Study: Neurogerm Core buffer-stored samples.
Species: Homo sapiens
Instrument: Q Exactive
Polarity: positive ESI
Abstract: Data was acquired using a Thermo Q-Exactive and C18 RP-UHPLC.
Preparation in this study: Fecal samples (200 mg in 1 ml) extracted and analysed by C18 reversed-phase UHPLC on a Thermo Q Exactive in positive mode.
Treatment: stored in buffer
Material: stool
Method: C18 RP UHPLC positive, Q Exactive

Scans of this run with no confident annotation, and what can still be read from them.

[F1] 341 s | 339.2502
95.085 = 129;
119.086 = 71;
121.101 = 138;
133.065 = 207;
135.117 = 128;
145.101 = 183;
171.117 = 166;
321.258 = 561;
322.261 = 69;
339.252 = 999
Ion formula C18H36NaO4+; adduct and structure open. This ion alone may not settle the call.

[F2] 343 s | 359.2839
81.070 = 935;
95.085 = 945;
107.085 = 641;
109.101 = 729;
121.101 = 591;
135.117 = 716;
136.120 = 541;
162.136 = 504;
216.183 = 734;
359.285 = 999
Small ions: 135.117 C10H15+, 121.101 C9H13+, 109.101 C8H13+, 107.085 C8H11+, 95.085 C7H11+, 81.070 C6H9+. No confident formula. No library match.

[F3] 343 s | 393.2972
81.070 = 124 C6H9+;
95.085 = 126 C7H11+;
135.117 = 150 C10H15+;
149.023 = 341 C8H5O3+;
150.027 = 197;
161.132 = 133 C12H17+;
215.180 = 176 C16H23+;
339.269 = 119 C24H35O+ (loss of 3 H2O);
357.279 = 999 C24H37O2+ (loss of 2 H2O);
358.282 = 383
C24H41O4+; most likely C24H40O4 as [M+H]+. No structure assigned.
Candidates, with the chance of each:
  Hyodeoxycholic acid, CC(CCC(=O)O)C1CCC2C3CC(O)C4CC(O)CCC4(C)C3CCC12C as [M+H]+: 0.07
  1beta,3alpha-Dihydroxy-5beta-cholan-24-oic Acid, CC(CCC(=O)O)C1CCC2C3CCC4CC(O)CC(O)C4(C)C3CCC12C as [M+H]+: 0.06
  Deoxycholic acid, CC(CCC(=O)O)C1CCC2C3CCC4CC(O)CCC4(C)C3CC(O)C12C as [M+H]+: 0.06
  CC(CCC(=O)O)C1CCC(C)C2C(O)CC3CC(O)CCC3(C)C2CC(O)C1 as [M+H-H2O]+: 0.06
  CC(CCC(=O)O)C1CCC2C3CCC4CC(O)CCC4(C)C3C(O)CC12C as [M+H]+: 0.05
  not listed: 0.70

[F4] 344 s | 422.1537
201.082 = 21;
242.109 = 36 C14H13FN3+;
256.124 = 38 C15H15FN3+;
270.140 = 875 C16H17FN3+;
271.144 = 75;
284.155 = 110 C17H19FN3+;
342.161 = 43 C19H21FN3O2+ (loss of CH4O2S);
343.168 = 24;
344.177 = 92 C19H23FN3O2+ (loss of CH2O2S);
422.154 = 999 precursor
[M+H]+ of C20H24FN3O4S; a weak lead is CC(C)c1nc(N(C)S(C)(=O)=O)nc(-c2ccc(F)cc2)c1C=CC1OCCO1 or something close to it.

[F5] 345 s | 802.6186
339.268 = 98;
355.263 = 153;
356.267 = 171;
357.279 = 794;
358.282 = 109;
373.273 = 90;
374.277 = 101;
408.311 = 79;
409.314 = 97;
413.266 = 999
Ion formula C48H84NO8+; adduct and structure open. This ion alone may not settle the call.

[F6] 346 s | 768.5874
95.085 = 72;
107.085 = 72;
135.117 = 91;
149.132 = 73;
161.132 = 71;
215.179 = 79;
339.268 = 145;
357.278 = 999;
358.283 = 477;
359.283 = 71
Small ions: 161.132 C12H17+, 149.132 C11H17+, 135.117 C10H15+, 107.085 C8H11+, 95.085 C7H11+. No confident formula. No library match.

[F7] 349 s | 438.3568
70.065 = 120;
113.096 = 291 C7H13O+;
158.092 = 159;
187.148 = 115 C14H19+;
239.179 = 148 C18H23+;
349.289 = 480 C26H37+ (loss of H11NO4);
367.300 = 999 C26H39O+ (loss of H9NO3);
368.303 = 128;
385.310 = 507 C26H41O2+ (loss of 2 H2O + NH3);
438.351 = 245
[M+NH4]+ of C26H44O4; a weak lead is CCC(=O)CCC(C)C1CCC2C3C(O)CC4CC(O)CCC4(C)C3CC(O)C12C or something close to it. Class: Steroids and steroid derivatives.
Candidates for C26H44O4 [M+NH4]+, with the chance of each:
  CCC(=O)CCC(C)C1CCC2C3C(O)CC4CC(O)CCC4(C)C3CC(O)C12C: 0.40
  CC(C=O)CC(C)C1CCC2C3C(O)C(C)C4CC(O)CCC4(C)C3CC(O)C12C: 0.07
  CC(=O)CCC(C)C1CCC2C3C(O)CC4(C)CC(O)CCC4(C)C3CC(O)C12C: 0.04
  CCC(=O)CCC(C)C1CCC2C3CC(O)C4CC(O)CCC4(C)C3CC(O)C12C: 0.04
  not listed: 0.45

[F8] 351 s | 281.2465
57.070 = 243 C4H9+;
69.070 = 344 C5H9+;
81.070 = 302 C6H9+;
83.086 = 291 C6H11+;
95.086 = 352 C7H11+;
97.101 = 264 C7H13+;
109.101 = 200 C8H13+;
121.101 = 130 C9H13+;
133.065 = 999;
263.236 = 160 C18H31O+ (loss of H2O)
Ion formula C18H33O2+; adduct and structure open.

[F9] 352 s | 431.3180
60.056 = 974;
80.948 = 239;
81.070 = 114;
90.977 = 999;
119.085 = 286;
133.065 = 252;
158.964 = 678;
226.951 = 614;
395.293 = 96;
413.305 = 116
Small ions: 119.085 C9H11+, 81.070 C6H9+. No confident formula. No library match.

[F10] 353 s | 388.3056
67.055 = 340 C5H7+;
81.070 = 384 C6H9+;
93.070 = 379 C7H9+;
95.085 = 450 C7H11+;
107.085 = 311 C8H11+;
121.101 = 326 C9H13+;
135.117 = 318 C10H15+;
163.148 = 281 C12H19+;
243.211 = 504 C18H27+;
261.221 = 999 C18H29O+
Tentatively the lipid MG 18:2;O (C21H38O5, [M+NH4]+).

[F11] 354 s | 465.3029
81.070 = 494 C6H9+;
83.085 = 328 C6H11+;
89.060 = 309;
95.086 = 608 C7H11+;
107.085 = 294 C8H11+;
109.101 = 570 C8H13+;
135.117 = 307 C10H15+;
161.133 = 326 C12H17+;
215.179 = 574 C16H23+;
465.302 = 999 precursor
C27H45O4S+; most likely C27H48O6S as [M+H-2H2O]+. No structure assigned. Class: Steroids and steroid derivatives.
Candidates, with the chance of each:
  CC(CCCC(C)C1CCC2C3C(O)CC4CC(O)CCC4(C)C3CCC12C)COS(=O)(=O)O as [M+H-2H2O]+ (in silico): 0.10
  CC(C)=CCCC(C)C1CCC2C3CC=C4CC(OS(=O)(=O)O)CCC4(C)C3CCC12C as [M+H]+: 0.07
  CC(C)C(CCC(C)C1CCC2C3C(O)CC4CC(O)CCC4(C)C3CCC12C)OS(=O)(=O)O as [M+H-2H2O]+: 0.05
  not listed: 0.78

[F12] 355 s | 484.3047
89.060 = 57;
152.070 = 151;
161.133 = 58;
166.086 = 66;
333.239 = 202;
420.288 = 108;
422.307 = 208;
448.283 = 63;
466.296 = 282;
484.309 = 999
Precursor loses H2O to 466.296, 2 H2O to 448.283, CH2O2 + H2O to 420.288. Small ions: 161.133 C12H17+, 152.070 C8H10NO2+, 89.060 C4H9O2+. Often a marker: 89.060 (polyethylene glycol unit); isomers are possible. No confident formula. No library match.

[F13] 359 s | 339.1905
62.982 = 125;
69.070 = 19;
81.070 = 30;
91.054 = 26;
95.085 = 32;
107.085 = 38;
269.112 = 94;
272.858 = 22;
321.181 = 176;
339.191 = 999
Precursor loses H2O to 321.181. Small ions: 107.085 C8H11+, 95.085 C7H11+, 91.054 C7H7+, 81.070 C6H9+, 69.070 C5H9+. No confident formula. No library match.

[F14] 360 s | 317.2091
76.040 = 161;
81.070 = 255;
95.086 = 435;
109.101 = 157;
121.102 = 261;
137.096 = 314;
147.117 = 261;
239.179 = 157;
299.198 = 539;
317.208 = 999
Precursor loses H2O to 299.198. Small ions: 147.117 C11H15+, 137.096 C9H13O+, 121.102 C9H13+, 109.101 C8H13+, 95.086 C7H11+, 81.070 C6H9+, 76.040 C2H6NO2+. No confident formula. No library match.

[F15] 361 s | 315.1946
69.070 = 199 C5H9+;
81.070 = 208 C6H9+;
121.101 = 179 C9H13+;
137.096 = 352 C9H13O+;
147.117 = 218 C11H15+;
149.060 = 915 C9H9O2+;
159.080 = 273 C11H11O+;
187.112 = 999 C13H15O+;
297.183 = 335;
315.195 = 725 precursor
Tentatively 4-Oxoretinoic acid, CC(C=CC1=C(C)C(=O)CCC1(C)C)=CC=CC(C)=CC(=O)O (C20H26O3, [M+H]+).
Candidates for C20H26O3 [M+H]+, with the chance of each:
  4-Oxoretinoic acid, CC(C=CC1=C(C)C(=O)CCC1(C)C)=CC=CC(C)=CC(=O)O: 0.53
  DACP analog of retinoic acid, CC(=O)C1=C(C=CC(C)=CC=CC(C)=CC(=O)O)C(C)(C)CC1: 0.03
  not listed: 0.44

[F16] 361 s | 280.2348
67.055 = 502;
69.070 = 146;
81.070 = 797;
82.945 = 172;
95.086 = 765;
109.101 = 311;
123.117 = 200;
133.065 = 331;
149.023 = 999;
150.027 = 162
Ion formula probably C18H31O2+. The selected precursor is its M+1 isotope peak.

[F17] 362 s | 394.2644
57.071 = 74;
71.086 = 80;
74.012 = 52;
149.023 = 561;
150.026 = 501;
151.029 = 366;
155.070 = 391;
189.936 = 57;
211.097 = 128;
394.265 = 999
Small ions: 155.070 C8H11O3+, 71.086 C5H11+, 57.071 C4H9+. No confident formula. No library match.

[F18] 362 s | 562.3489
58.062 = 43;
95.085 = 59 C7H11+;
164.003 = 57;
165.091 = 482 C10H13O2+;
166.094 = 110;
188.068 = 113 C9H11NNaO2+;
303.082 = 56;
397.271 = 119 C24H38NaO3+;
562.351 = 999 precursor
Tentatively Phe-DCA, CC(CCC(=O)NC(Cc1ccccc1)C(=O)O)C1CCC2C3CCC4CC(O)CCC4(C)C3CC(O)C12C (C33H49NO5, [M+Na]+). Class: Steroids and steroid derivatives. This ion alone may not settle the call.

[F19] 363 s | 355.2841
67.055 = 473 C5H7+;
69.070 = 364 C5H9+;
81.070 = 961 C6H9+;
83.086 = 329 C6H11+;
95.085 = 999 C7H11+;
109.101 = 672 C8H13+;
121.101 = 401 C9H13+;
245.226 = 792 C18H29+;
263.237 = 550 C18H31O+ (loss of C3H8O3);
337.273 = 432 C21H37O3+ (loss of H2O)
C21H39O4+; most likely C21H38O4 as [M+H]+. No structure assigned.

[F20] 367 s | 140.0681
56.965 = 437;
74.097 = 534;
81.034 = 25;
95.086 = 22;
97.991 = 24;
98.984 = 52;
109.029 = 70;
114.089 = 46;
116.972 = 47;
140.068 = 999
Ion formula probably C5H11NNaO2+. This ion alone may not settle the call.

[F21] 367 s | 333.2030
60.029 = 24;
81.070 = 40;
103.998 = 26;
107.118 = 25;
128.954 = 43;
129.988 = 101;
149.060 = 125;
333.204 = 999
Ion formula probably C18H30NaO4+. This scan alone may not settle the call.

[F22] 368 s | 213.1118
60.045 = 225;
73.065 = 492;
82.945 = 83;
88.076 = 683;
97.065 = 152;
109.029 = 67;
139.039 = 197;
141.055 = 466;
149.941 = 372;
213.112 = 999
Ion formula probably C11H17O4+.

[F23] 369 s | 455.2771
81.070 = 123 C6H9+;
95.086 = 170 C7H11+;
97.101 = 135 C7H13+;
98.984 = 395 H4O4P+;
155.010 = 999 C3H8O5P+;
173.021 = 122 C3H10O6P+;
229.048 = 132 C6H14O7P+;
413.268 = 191 C19H42O7P+ (loss of C2H2O);
414.269 = 127;
455.277 = 144 precursor
Tentatively the lipid LPG O-15:1 (C21H43O8P, [M+H]+).

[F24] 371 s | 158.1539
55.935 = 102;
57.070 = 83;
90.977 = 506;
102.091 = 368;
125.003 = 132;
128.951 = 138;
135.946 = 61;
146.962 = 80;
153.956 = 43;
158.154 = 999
C9H20NO+; most likely C9H19NO as [M+H]+. No structure assigned.

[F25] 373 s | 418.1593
241.100 = 170;
254.108 = 82 C15H13FN3+;
256.124 = 47 C15H15FN3+;
268.125 = 66 C16H15FN3+;
269.132 = 180;
282.140 = 125 C17H17FN3+;
296.155 = 177 C18H19FN3+;
324.150 = 122 C19H19FN3O+ (loss of C2H6O2S);
340.182 = 59 C20H23FN3O+ (loss of CH2O2S);
418.160 = 999 precursor
Ion formula probably C21H25FN3O3S+.

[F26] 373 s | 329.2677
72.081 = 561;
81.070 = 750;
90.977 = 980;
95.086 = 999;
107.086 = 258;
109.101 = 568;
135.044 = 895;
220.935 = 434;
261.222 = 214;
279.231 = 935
Small ions: 109.101 C8H13+, 107.086 C8H11+, 95.086 C7H11+, 81.070 C6H9+, 72.081 C4H10N+. No confident formula. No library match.

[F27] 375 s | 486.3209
90.977 = 315;
95.085 = 78 C7H11+;
109.101 = 74 C8H13+;
152.071 = 98 C8H10NO2+;
166.086 = 241 C9H12NO2+;
303.231 = 73 C20H31O2+;
432.290 = 99 C29H38NO2+ (loss of 3 H2O);
450.301 = 172 C29H40NO3+ (loss of 2 H2O);
468.311 = 999 C29H42NO4+ (loss of H2O);
486.320 = 77 precursor
Ion formula probably C29H44NO5+.
Candidates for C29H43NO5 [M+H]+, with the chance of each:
  CC12CCC3C(CCC4(O)CC(O)CCC34C=NC3CCCCC3)C1(O)CCC2C1=CC(=O)OC1: 0.10
  not listed: 0.90

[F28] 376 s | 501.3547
59.050 = 21;
151.075 = 999 C9H11O2+;
175.111 = 35;
177.092 = 31;
191.107 = 287 C12H15O2+;
205.123 = 40 C13H17O2+;
337.269 = 34;
387.290 = 386 C25H39O3+;
405.306 = 28;
501.356 = 995 precursor
Ion formula probably C29H50NaO5+. This ion alone may not settle the call.

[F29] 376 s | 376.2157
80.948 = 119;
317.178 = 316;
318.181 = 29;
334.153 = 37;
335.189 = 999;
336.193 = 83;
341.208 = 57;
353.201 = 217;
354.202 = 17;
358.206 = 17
Formula candidates: C18H34NO5S+, score 0.22. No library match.

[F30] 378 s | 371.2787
67.055 = 340 C5H7+;
71.086 = 999 C5H11+;
81.070 = 595 C6H9+;
95.086 = 555 C7H11+;
99.080 = 965 C6H11O+;
147.117 = 649 C11H15+;
163.148 = 318 C12H19+;
165.127 = 338 C11H17O+;
279.231 = 649 C18H31O2+ (loss of C3H8O3);
353.270 = 629 C21H37O4+ (loss of H2O)
Likely the lipid MG 18:2;O (C21H38O5, [M+H]+).

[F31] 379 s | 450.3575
57.070 = 252 C4H9+;
89.060 = 190;
109.101 = 129 C8H13+;
309.257 = 243;
337.252 = 189 C24H33O+;
355.263 = 550 C24H35O2+ (loss of C3H13NO2);
379.300 = 286 C27H39O+ (loss of H9NO3);
397.311 = 999 C27H41O2+ (loss of 2 H2O + NH3);
398.314 = 151;
415.324 = 506
Ion formula probably C27H48NO4+.
Candidates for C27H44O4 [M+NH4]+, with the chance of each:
  Calcitetrol, C=C1C(=CC=C2CCCC3(C)C2CCC3C(C)CCC(O)C(C)(C)O)CC(O)CC1O: 0.25
  1alpha,23S,25-trihydroxycholecalciferol, C=C1C(=CC=C2CCCC3(C)C2CCC3C(C)CC(O)CC(C)(C)O)CC(O)CC1O: 0.10
  not listed: 0.65

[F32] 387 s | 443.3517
57.070 = 193 C4H9+;
69.070 = 109 C5H9+;
81.070 = 161 C6H9+;
83.086 = 114 C6H11+;
95.086 = 170 C7H11+;
101.096 = 111 C6H13O+;
165.091 = 999 C10H13O2+;
199.073 = 292;
299.161 = 231;
399.251 = 141
Ion formula probably C29H47O3+.
Candidates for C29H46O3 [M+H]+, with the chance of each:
  CC(C)=CCCC(C)=CCCC(C)=CCCC(C)(O)CCc1c(C)c(O)c(C)c(C)c1O: 0.11
  CC(=CCCC1(C)CCc2c(C)c(O)c(C)c(C)c2O1)CCC=C(C)CCCC(C)(C)O (in silico): 0.03
  not listed: 0.86

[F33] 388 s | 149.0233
67.935 = 52;
87.044 = 23;
93.070 = 55;
105.033 = 266 C7H5O+ (loss of CO2);
107.086 = 28;
111.045 = 21;
121.029 = 181 C7H5O2+ (loss of CO);
126.972 = 69;
144.983 = 22;
149.024 = 999 precursor
Ion formula C8H5O3+; adduct and structure open. This scan alone may not settle the call.

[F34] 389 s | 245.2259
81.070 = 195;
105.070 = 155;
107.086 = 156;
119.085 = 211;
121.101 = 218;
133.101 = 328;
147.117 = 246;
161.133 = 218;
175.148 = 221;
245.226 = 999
Small ions: 161.133 C12H17+, 147.117 C11H15+, 133.101 C10H13+, 121.101 C9H13+, 119.085 C9H11+, 107.086 C8H11+, 105.070 C8H9+, 81.070 C6H9+. No confident formula. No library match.
